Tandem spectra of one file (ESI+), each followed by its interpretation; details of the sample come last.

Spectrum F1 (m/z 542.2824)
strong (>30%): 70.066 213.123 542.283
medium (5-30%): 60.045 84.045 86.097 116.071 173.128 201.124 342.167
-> Fragments with one fitting formula: 173.128 C8H17N2O2+, 116.071 C5H10NO2+. Observed at 2.0 min.

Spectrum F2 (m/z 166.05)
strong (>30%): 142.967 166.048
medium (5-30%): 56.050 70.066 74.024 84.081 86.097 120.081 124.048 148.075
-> Fragments with one fitting formula: 70.066 C4H8N+. Possible markers: 70.066 (proline immonium). Observed at 0.4 min.

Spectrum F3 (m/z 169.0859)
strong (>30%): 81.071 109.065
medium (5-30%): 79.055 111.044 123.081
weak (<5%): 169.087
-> Fragments with one fitting formula: 123.081 C8H11O+, 111.044 C6H7O2+, 109.065 C7H9O+. Observed at 1.8 min.

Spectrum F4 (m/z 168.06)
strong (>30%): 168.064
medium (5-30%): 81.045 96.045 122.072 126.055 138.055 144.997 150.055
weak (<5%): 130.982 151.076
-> Fragments with one fitting formula: 122.072 C6H8N3+. Observed at 0.4 min.

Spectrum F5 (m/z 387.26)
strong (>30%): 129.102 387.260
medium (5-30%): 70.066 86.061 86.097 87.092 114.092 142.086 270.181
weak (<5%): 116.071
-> Fragments with one fitting formula: 142.086 C7H12NO2+, 129.102 C6H13N2O+, 114.092 C6H12NO+, 87.092 C4H11N2+, 86.097 C5H12N+, 86.061 C4H8NO+. Observed at 1.7 min.

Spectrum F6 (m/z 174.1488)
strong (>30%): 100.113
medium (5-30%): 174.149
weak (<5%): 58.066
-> Fragments with one fitting formula: 100.113 C6H14N+. Observed at 3.7 min.

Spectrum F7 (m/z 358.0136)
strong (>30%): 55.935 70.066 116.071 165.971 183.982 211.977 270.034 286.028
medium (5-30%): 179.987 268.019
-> Reads as iron adduct ion (FeC16H14O6+). Observed at 1.7 min.

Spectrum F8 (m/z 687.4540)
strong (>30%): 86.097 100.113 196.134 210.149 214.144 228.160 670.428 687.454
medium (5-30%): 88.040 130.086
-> Fragments with one fitting formula: 130.086 C6H12NO2+, 100.113 C6H14N+. Observed at 4.6 min.

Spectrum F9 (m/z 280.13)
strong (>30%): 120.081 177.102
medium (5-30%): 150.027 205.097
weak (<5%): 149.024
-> Fragments with one fitting formula: 120.081 C8H10N+. Possible markers: 120.081 (phenylalanine immonium). Observed at 1.0 min.

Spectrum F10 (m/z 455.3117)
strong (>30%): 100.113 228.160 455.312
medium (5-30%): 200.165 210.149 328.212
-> Fragments with one fitting formula: 100.113 C6H14N+. Observed at 4.7 min.

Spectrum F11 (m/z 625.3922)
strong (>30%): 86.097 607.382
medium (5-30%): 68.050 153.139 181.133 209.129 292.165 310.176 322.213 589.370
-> Fragments with one fitting formula: 153.139 C9H17N2+. Observed at 3.2 min.

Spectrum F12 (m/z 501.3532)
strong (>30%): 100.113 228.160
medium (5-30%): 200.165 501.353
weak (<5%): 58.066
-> Fragments with one fitting formula: 100.113 C6H14N+. Observed at 4.8 min.

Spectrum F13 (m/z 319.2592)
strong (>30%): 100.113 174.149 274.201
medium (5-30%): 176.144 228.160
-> Fragments with one fitting formula: 174.149 C9H20NO2+, 100.113 C6H14N+. Observed at 3.7 min.

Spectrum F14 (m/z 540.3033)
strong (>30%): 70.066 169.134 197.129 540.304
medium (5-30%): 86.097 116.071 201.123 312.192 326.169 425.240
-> Fragments with one fitting formula: 169.134 C9H17N2O+, 116.071 C5H10NO2+. Observed at 2.3 min.

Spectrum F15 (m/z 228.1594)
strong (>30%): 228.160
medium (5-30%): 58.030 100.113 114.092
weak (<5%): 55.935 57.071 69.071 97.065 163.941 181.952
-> Fragments with one fitting formula: 114.092 C6H12NO+, 100.113 C6H14N+, 97.065 C6H9O+. Observed at 3.2 min.

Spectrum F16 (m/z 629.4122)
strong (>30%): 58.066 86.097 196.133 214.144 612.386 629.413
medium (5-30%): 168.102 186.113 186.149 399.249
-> Unassigned. Observed at 4.7 min.

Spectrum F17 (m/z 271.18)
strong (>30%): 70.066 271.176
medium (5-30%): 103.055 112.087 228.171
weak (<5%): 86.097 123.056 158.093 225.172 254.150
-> Fragments with one fitting formula: 123.056 C6H7N2O+, 103.055 C8H7+, 86.097 C5H12N+. Observed at 1.5 min.

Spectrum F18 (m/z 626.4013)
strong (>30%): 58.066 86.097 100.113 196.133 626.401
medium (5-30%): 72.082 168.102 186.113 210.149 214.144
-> Fragments with one fitting formula: 100.113 C6H14N+. Observed at 4.9 min.

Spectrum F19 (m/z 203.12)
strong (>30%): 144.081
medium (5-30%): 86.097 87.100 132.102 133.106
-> Fragments with one fitting formula: 86.097 C5H12N+. Possible markers: 86.097 (leucine or isoleucine immonium). Observed at 2.5 min.

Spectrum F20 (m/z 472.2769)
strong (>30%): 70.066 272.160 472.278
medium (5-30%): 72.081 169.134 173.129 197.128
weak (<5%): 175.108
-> Fragments with one fitting formula: 173.129 C8H17N2O2+, 169.134 C9H17N2O+. Observed at 1.7 min.

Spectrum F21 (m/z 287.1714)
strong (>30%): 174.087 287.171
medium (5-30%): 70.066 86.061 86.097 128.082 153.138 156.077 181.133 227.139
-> Fragments with one fitting formula: 174.087 C6H12N3O3+, 128.082 C5H10N3O+, 86.097 C5H12N+, 86.061 C4H8NO+. Possible markers: 86.097 (leucine or isoleucine immonium). Observed at 1.9 min.

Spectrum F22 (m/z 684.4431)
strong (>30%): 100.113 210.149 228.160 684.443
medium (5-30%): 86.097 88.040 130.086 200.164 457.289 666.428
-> Fragments with one fitting formula: 130.086 C6H12NO2+, 100.113 C6H14N+, 86.097 C5H12N+. Observed at 4.8 min.

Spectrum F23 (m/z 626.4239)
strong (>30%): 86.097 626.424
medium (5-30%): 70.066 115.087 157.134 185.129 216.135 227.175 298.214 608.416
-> Fragments with one fitting formula: 157.134 C8H17N2O+, 115.087 C5H11N2O+. Observed at 3.0 min.

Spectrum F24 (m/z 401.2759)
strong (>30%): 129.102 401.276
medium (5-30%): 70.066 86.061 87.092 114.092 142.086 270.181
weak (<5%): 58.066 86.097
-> Fragments with one fitting formula: 142.086 C7H12NO2+, 129.102 C6H13N2O+, 114.092 C6H12NO+, 87.092 C4H11N2+, 86.061 C4H8NO+. Observed at 2.0 min.

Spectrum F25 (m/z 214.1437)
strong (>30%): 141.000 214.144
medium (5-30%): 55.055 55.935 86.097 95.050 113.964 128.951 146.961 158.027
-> Fragments with one fitting formula: 95.050 C6H7O+, 86.097 C5H12N+. Possible markers: 86.097 (leucine or isoleucine immonium). Observed at 2.8 min.

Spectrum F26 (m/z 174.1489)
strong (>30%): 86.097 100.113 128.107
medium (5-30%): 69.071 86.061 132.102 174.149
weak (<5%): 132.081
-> Fragments with one fitting formula: 132.102 C6H14NO2+, 128.107 C7H14NO+, 100.113 C6H14N+, 86.097 C5H12N+. Possible markers: 86.097 (leucine or isoleucine immonium). Observed at 1.8 min.

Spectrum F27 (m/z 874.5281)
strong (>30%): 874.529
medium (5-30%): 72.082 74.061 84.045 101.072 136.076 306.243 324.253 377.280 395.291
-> Fragments with one fitting formula: 136.076 C8H10NO+, 101.072 C4H9N2O+. Possible markers: 136.076 (tyrosine immonium). Observed at 4.7 min.

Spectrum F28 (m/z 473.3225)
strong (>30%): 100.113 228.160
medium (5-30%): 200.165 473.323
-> Fragments with one fitting formula: 100.113 C6H14N+. Observed at 4.2 min.

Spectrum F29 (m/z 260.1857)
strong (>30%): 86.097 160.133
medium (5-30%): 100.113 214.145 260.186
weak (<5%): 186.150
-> Fragments with one fitting formula: 160.133 C8H18NO2+, 100.113 C6H14N+. Observed at 3.4 min.

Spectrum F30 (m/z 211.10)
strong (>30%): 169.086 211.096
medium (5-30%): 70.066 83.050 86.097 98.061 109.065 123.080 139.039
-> Unassigned. Observed at 2.4 min.

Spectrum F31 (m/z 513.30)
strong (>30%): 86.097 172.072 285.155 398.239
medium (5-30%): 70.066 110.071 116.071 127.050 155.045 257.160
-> Fragments with one fitting formula: 172.072 C6H10N3O3+, 155.045 C6H7N2O3+, 127.050 C5H7N2O2+, 116.071 C5H10NO2+, 110.071 C5H8N3+, 86.097 C5H12N+. Possible markers: 86.097 (leucine or isoleucine immonium). Observed at 2.2 min.

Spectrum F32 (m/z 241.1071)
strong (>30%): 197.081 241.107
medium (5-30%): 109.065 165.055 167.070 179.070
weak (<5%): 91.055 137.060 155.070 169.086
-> Fragments with one fitting formula: 155.070 C8H11O3+, 109.065 C7H9O+, 91.055 C7H7+. Observed at 2.7 min.

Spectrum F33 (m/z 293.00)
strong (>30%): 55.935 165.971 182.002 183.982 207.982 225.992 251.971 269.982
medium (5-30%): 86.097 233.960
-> Fragments with one fitting formula: 86.097 C5H12N+. Possible markers: 86.097 (leucine or isoleucine immonium). Observed at 1.7 min.

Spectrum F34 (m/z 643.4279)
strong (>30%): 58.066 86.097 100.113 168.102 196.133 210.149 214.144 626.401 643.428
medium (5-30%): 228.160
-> Fragments with one fitting formula: 100.113 C6H14N+. Observed at 4.8 min.

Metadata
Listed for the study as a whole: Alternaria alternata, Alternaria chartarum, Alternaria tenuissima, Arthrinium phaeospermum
Instrument: Q Exactive Plus
Preparation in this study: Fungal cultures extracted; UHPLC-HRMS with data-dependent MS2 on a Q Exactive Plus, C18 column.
Method: UHPLC-HRMS ddMS2 C18 Q Exactive Plus
Project: environmental fungi dataset 01
